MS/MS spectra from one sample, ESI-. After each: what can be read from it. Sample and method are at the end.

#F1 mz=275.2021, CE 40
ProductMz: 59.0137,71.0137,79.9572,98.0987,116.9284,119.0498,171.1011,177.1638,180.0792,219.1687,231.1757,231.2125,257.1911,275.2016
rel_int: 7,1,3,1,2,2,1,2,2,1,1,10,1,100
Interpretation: Tentatively the lipid FA 18:4 (C18H28O2, [M-H]-). The spectrum may be mixed. Elutes at 76 s.
Peak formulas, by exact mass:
- m/z 275.2016 precursor
- m/z 257.1911 C18H25O-
- m/z 231.2125 C17H27-
- m/z 231.1757 C16H23O-
- m/z 119.0498 C8H7O-
- m/z 71.0137 C3H3O2-
- m/z 59.0137 C2H3O2-

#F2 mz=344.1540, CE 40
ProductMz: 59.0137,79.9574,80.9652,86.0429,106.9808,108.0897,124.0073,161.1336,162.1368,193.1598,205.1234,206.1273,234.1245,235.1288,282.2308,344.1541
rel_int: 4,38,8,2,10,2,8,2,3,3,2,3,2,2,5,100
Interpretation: Tentative composition C16H26NO5S-. The spectrum may be mixed. Elutes at 77 s.
Peak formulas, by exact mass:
- m/z 344.1541 precursor
- m/z 205.1234 C13H17O2-
- m/z 193.1598 C13H21O-
- m/z 161.1336 C12H17-
- m/z 124.0073 C2H6NO3S-
- m/z 106.9808 C2H3O3S-
- m/z 80.9652 HO3S-
- m/z 59.0137 C2H3O2-

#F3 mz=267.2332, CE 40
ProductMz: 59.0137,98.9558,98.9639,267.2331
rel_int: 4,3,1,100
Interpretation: Ion C17H31O2-, likely [M-H]- of C17H32O2; structure open. Elutes at 77 s.

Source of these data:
MS platform: Thermo Q Exactive HF-X Orbitrap
This injection: method: negative ion data-dependent MS/MS; run type: pooled QC; material: Blood (serum); chromatography: HILIC; SeQuant ZIC- pHILIC (150 x 2.1mm,5um)
Data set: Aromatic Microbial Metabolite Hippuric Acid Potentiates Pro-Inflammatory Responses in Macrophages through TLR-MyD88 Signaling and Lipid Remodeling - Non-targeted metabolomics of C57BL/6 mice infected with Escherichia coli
